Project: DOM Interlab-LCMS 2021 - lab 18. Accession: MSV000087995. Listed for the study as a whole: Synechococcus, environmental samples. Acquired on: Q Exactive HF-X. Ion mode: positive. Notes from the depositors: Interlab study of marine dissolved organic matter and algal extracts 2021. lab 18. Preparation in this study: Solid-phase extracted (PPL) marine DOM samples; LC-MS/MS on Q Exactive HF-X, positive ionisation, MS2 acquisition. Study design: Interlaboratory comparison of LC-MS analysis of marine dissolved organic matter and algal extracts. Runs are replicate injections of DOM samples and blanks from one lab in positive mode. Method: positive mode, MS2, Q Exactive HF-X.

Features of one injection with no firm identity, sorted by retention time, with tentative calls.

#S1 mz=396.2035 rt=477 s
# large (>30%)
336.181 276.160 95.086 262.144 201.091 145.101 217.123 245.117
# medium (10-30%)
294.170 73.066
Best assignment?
Ion formula probably C20H30NO7+. This ion alone may not settle the call.
Peaks: 73.066 C4H9O+ | 95.086 C7H11+ | 145.101 C11H13+ | 201.091 C13H13O2+ | 217.123 C14H17O2+ | 245.117 C15H17O3+ | 262.144 C15H20NO3+ | 276.160 C16H22NO3+ | 294.170 C16H24NO4+ | 336.181 C18H26NO5+ (C2H4O2 lost)

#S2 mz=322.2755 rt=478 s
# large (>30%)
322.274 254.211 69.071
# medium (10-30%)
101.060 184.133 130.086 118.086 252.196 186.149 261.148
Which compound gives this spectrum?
Ion formula probably C20H36NO2+.
Peaks: 69.071 C5H9+ | 101.060 C5H9O2+ | 118.086 C5H12NO2+ | 130.086 C6H12NO2+ | 184.133 C10H18NO2+ | 186.149 C10H20NO2+ | 252.196 C15H26NO2+ (C5H10 lost) | 254.211 C15H28NO2+ (C5H8 lost) | 322.274 C20H36NO2+ (precursor)

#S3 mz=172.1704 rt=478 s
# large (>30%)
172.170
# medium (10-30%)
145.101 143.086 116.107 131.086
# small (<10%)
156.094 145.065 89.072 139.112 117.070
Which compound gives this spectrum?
Likely formula C10H21NO ([M+H]+, ion C10H22NO+).

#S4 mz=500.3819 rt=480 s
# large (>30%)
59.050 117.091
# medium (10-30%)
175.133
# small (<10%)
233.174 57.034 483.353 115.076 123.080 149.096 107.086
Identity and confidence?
Tentatively PPG (8), CC(O)COC(C)COC(C)COC(C)COC(C)COC(C)COC(C)COC(C)CO (C24H50O9, [M+NH4]+).
Chance of each structure for C24H50O9 [M+NH4]+: PPG (8), CC(O)COC(C)COC(C)COC(C)COC(C)COC(C)COC(C)COC(C)CO: 69% | CC(O)COC(C)COC(C)COC(C)COCC(C)OCC(C)OCC(C)OCC(C)O: 6% | other: 25%
Peaks: 57.034 C3H5O+ | 59.050 C3H7O+ | 115.076 C6H11O2+ | 117.091 C6H13O2+ | 175.133 C9H19O3+ | 233.174 C12H25O4+ | 483.353 C24H51O9+ (NH3 lost)

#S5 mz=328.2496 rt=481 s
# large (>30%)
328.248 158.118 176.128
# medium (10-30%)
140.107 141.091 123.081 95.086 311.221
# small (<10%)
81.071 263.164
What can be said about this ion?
[M+H]+ of C18H33NO4; a weak lead is CC(C)CC1NC(=O)CCCCCCCC(C)OC(=O)CC1O or something close to it.
Peaks: 81.071 C6H9+ | 95.086 C7H11+ | 123.081 C8H11O+ | 140.107 C8H14NO+ | 141.091 C8H13O2+ | 158.118 C8H16NO2+ | 176.128 C8H18NO3+ | 311.221 C18H31O4+ (NH3 lost) | 328.248 C18H34NO4+ (precursor)

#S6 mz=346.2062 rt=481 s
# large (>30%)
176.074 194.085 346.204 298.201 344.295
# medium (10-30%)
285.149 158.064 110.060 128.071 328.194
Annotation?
Precursor loses H2O to 328.194, CH4S to 298.201. Tentative formulas, best first: C17H32NO4S+ (48% of fragment height). The first would be C17H31NO4S as [M+H]+. If C17H32NO4S+: peaks explained: 328.194 C17H30NO3S+, 298.201 C16H28NO4+, 194.085 C7H16NO3S+, 176.074 C7H14NO2S+, 158.064 C7H12NOS+, 128.071 C6H10NO2+, 110.060 C6H8NO+.

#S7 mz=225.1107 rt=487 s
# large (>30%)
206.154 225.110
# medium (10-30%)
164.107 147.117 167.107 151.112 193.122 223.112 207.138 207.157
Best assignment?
The ion is C10H18NaO4+. This ion alone may not settle the call.

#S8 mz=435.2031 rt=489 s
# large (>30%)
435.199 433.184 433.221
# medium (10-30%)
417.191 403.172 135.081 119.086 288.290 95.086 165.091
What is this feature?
Ion formula probably C23H31O8+.
Peaks: 95.086 C7H11+ | 119.086 C9H11+ | 135.081 C9H11O+ | 165.091 C10H13O2+ | 417.191 C23H29O7+ (H2O lost) | 435.199 C23H31O8+ (precursor)

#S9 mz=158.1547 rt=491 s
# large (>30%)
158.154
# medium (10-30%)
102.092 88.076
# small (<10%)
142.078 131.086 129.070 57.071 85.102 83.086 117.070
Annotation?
Likely formula C9H19NO ([M+H]+, ion C9H20NO+).
Chance of each structure for C9H19NO [M+H]+: Nonanamide, CCCCCCCCC(N)=O: 20% | 6-methyloctanamide, CCC(C)CCCCC(N)=O: 6% | other: 74%
Peaks: 57.071 C4H9+ | 83.086 C6H11+ (C3H9NO lost) | 85.102 C6H13+ (C3H7NO lost) | 88.076 C4H10NO+ (C5H10 lost) | 102.092 C5H12NO+ (C4H8 lost) | 158.154 C9H20NO+ (precursor)

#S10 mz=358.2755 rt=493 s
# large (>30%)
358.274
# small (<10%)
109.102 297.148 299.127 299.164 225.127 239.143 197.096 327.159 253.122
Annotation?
Ion formula probably C23H36NO2+.

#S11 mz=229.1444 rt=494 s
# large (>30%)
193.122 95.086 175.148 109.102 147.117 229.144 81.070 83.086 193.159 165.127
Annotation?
Probably FA 12:2;O2, C12H20O4, as [M+H]+.
Peaks: 81.070 C6H9+ | 83.086 C6H11+ | 95.086 C7H11+ | 109.102 C8H13+ | 147.117 C11H15+ (CH6O4 lost) | 165.127 C11H17O+ (CH2O2 + H2O lost) | 193.122 C12H17O2+ (2 H2O lost) | 229.144 C12H21O4+ (precursor)

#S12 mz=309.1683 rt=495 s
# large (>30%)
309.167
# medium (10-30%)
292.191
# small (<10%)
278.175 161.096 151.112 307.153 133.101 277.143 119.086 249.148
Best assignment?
Likely formula C15H26O5 ([M+Na]+, ion C15H26NaO5+).
Peaks: 119.086 C9H11+ | 133.101 C10H13+ | 151.112 C10H15O+ | 161.096 C11H13O+ | 249.148 C15H21O3+ (H5NaO2 lost) | 277.143 C14H22NaO4+ (CH4O lost) | 309.167 C15H26NaO5+ (precursor)

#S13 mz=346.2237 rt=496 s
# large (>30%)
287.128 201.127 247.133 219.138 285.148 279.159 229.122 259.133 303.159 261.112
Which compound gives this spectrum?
Probably not a sample metabolite as such: calcium adduct ion, CaC17H38O2S+.

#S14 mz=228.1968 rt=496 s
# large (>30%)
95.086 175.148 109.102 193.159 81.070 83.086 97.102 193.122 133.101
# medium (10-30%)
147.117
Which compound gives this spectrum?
The ion is C13H26NO2+. This scan alone may not settle the call.
Peaks: 81.070 C6H9+ | 83.086 C6H11+ | 95.086 C7H11+ | 97.102 C7H13+ | 109.102 C8H13+ | 133.101 C10H13+ (C3H13NO2 lost) | 147.117 C11H15+ (C2H11NO2 lost) | 175.148 C13H19+ (2 H2O + NH3 lost) | 193.159 C13H21O+ (H2O + NH3 lost)

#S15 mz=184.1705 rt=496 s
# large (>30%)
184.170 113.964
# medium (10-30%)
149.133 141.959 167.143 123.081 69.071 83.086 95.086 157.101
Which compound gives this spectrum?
The ion is C11H22NO+.
Peaks: 69.071 C5H9+ | 83.086 C6H11+ | 95.086 C7H11+ (C4H11NO lost) | 149.133 C11H17+ (H2O + NH3 lost) | 167.143 C11H19O+ (NH3 lost) | 184.170 C11H22NO+ (precursor)

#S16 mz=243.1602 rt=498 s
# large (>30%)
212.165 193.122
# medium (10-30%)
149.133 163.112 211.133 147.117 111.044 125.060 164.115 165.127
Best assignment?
Ion formula probably C13H23O4+.
Peaks: 111.044 C6H7O2+ | 125.060 C7H9O2+ | 147.117 C11H15+ (C2H8O4 lost) | 149.133 C11H17+ (C2H6O4 lost) | 163.112 C11H15O+ (C2H8O3 lost) | 165.127 C11H17O+ (C2H6O3 lost) | 193.122 C12H17O2+ (CH6O2 lost) | 211.133 C12H19O3+ (CH4O lost)

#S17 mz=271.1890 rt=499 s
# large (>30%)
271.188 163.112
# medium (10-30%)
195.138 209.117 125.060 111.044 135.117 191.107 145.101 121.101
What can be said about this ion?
The ion is C13H28NaO4+. This ion alone may not settle the call.

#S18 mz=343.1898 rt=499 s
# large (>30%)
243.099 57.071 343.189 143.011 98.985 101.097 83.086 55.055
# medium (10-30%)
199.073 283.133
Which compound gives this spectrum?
Likely formula C14H31O7P ([M+H]+, ion C14H32O7P+). This scan alone may not settle the call.
Chance of each structure for C14H31O7P [M+H]+: bis(2-butoxyethyl) 2-hydroxyethyl phosphate, CCCCOCCOP(=O)(OCCO)OCCOCCCC: 27% | 2-butoxyethyl bis(2-ethoxyethyl) phosphate, CCCCOCCOP(=O)(OCCOCC)OCCOCC: 25% | other: 48%
Peaks: 55.055 C4H7+ | 57.071 C4H9+ | 83.086 C6H11+ | 98.985 H4O4P+ | 101.097 C6H13O+ | 143.011 C2H8O5P+ | 199.073 C6H16O5P+ | 243.099 C8H20O6P+ | 343.189 C14H32O7P+ (precursor)

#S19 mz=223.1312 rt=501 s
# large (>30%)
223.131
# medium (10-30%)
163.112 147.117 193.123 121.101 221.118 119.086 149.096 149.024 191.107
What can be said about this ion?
Ion formula probably C11H20NaO3+.
Peaks: 119.086 C9H11+ | 147.117 C11H15+ (H5NaO3 lost) | 149.096 C10H13O+ (CH7NaO2 lost) | 163.112 C11H15O+ (H5NaO2 lost) | 223.131 C11H20NaO3+ (precursor)

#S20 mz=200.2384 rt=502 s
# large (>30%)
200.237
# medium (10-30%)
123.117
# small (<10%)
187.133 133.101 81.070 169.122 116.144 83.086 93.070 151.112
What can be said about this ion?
Ion formula probably C13H30N+.

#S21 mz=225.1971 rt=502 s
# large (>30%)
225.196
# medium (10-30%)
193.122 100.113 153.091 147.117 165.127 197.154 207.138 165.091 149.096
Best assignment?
Ion formula probably C13H25N2O+.
Peaks: 100.113 C6H14N+ | 147.117 C11H15+ (C2H10N2O lost) | 165.127 C11H17O+ (C2H8N2 lost) | 225.196 C13H25N2O+ (precursor)

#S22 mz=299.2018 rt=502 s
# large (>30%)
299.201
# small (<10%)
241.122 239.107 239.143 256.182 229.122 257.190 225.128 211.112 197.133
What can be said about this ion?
Ion formula probably C20H27O2+.
Peaks: 197.133 C15H17+ | 211.112 C15H15O+ (C5H12O lost) | 225.128 C16H17O+ (C4H10O lost) | 229.122 C15H17O2+ (C5H10 lost) | 239.143 C17H19O+ (C3H8O lost) | 241.122 C16H17O2+ (C4H10 lost) | 256.182 C18H24O+• | 257.190 C18H25O+ (C2H2O lost) | 299.201 C20H27O2+ (precursor)

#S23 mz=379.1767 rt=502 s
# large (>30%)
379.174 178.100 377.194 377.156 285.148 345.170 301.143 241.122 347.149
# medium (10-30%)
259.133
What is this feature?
Likely formula C20H26O7 ([M+H]+, ion C20H27O7+).
Peaks: 178.100 C11H14O2+• | 241.122 C16H17O2+ | 259.133 C16H19O3+ | 285.148 C18H21O3+ (C2H6O4 lost) | 301.143 C18H21O4+ (C2H6O3 lost) | 347.149 C19H23O6+ (CH4O lost) | 379.174 C20H27O7+ (precursor)

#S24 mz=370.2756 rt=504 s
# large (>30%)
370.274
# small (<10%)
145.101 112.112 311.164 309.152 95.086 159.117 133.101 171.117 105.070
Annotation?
Ion formula probably C24H36NO2+.
Peaks: 95.086 C7H11+ | 105.070 C8H9+ | 112.112 C7H14N+ | 133.101 C10H13+ | 145.101 C11H13+ | 159.117 C12H15+ | 171.117 C13H15+ | 370.274 C24H36NO2+ (precursor)

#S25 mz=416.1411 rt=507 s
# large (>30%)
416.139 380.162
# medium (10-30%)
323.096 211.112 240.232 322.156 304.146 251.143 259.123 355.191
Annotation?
Precursor loses HCl to 380.162.

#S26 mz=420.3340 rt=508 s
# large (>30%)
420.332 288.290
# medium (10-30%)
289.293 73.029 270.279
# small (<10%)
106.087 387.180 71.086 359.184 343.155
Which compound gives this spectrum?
Precursor loses C5H8O4 to 288.290. Fragments with one fitting formula: 106.087 C4H12NO2+, 73.029 C3H5O2+, 71.086 C5H11+. Tentative formulas, best first: C22H46NO6+ (62% of fragment height).

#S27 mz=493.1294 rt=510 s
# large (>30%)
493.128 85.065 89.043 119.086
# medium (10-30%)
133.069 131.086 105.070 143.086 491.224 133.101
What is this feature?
Fragments with one fitting formula: 143.086 C11H11+, 133.101 C10H13+, 131.086 C10H11+, 119.086 C9H11+, 105.070 C8H9+, 85.065 C5H9O+.

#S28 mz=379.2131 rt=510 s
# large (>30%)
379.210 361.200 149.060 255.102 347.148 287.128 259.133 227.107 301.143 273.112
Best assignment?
Likely formula C21H30O6 ([M+H]+, ion C21H31O6+).
Peaks: 149.060 C9H9O2+ | 259.133 C16H19O3+ | 301.143 C18H21O4+ (C3H10O2 lost) | 361.200 C21H29O5+ (H2O lost) | 379.210 C21H31O6+ (precursor)

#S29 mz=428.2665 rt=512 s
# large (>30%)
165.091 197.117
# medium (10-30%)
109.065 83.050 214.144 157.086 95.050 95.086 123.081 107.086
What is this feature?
Likely formula C22H37NO7 ([M+H]+, ion C22H38NO7+).
Peaks: 83.050 C5H7O+ | 95.050 C6H7O+ | 95.086 C7H11+ | 107.086 C8H11+ | 109.065 C7H9O+ | 123.081 C8H11O+ | 157.086 C8H13O3+ | 165.091 C10H13O2+ | 197.117 C11H17O3+ | 214.144 C11H20NO3+

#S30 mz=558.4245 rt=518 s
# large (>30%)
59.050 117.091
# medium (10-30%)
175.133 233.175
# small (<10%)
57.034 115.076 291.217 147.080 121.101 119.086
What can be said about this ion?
Likely PPG (9), CC(O)COC(C)COC(C)COC(C)COC(C)COC(C)COC(C)COC(C)COC(C)CO (C27H56O10, [M+NH4]+). Class: Organooxygen compounds.
Chance of each structure for C27H56O10 [M+NH4]+: PPG (9), CC(O)COC(C)COC(C)COC(C)COC(C)COC(C)COC(C)COC(C)COC(C)CO: 88% | other: 12%
Peaks: 57.034 C3H5O+ | 59.050 C3H7O+ | 115.076 C6H11O2+ | 117.091 C6H13O2+ | 175.133 C9H19O3+ | 233.175 C12H25O4+

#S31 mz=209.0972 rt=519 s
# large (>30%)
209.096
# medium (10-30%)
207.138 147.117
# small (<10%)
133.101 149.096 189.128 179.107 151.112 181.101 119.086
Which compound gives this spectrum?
Ion formula probably C15H13O+. May be an in-source fragment.

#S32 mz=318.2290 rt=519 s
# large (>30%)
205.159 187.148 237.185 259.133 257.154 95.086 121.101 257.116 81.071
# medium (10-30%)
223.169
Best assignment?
Ion formula probably C16H32NO5+.
Peaks: 81.071 C6H9+ | 95.086 C7H11+ | 187.148 C14H19+ | 205.159 C14H21O+ | 223.169 C14H23O2+ (C2H9NO3 lost) | 237.185 C15H25O2+ (CH7NO3 lost)

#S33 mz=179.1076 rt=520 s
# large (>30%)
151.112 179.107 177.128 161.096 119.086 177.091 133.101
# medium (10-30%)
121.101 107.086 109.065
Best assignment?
Likely formula C11H14O2 ([M+H]+, ion C11H15O2+).
Peaks: 107.086 C8H11+ (C3H4O2 lost) | 109.065 C7H9O+ (C4H6O lost) | 119.086 C9H11+ (C2H4O2 lost) | 133.101 C10H13+ (CH2O2 lost) | 151.112 C10H15O+ (CO lost) | 161.096 C11H13O+ (H2O lost) | 179.107 C11H15O2+ (precursor)

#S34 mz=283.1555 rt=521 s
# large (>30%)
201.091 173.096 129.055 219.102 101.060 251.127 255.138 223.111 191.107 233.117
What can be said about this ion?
Likely formula C15H22O5 ([M+H]+, ion C15H23O5+).
Peaks: 101.060 C5H9O2+ | 129.055 C6H9O3+ | 173.096 C12H13O+ | 191.107 C12H15O2+ (C3H8O3 lost) | 201.091 C13H13O2+ (C2H10O3 lost) | 219.102 C13H15O3+ (C2H8O2 lost) | 233.117 C14H17O3+ (CH6O2 lost) | 251.127 C14H19O4+ (CH4O lost)
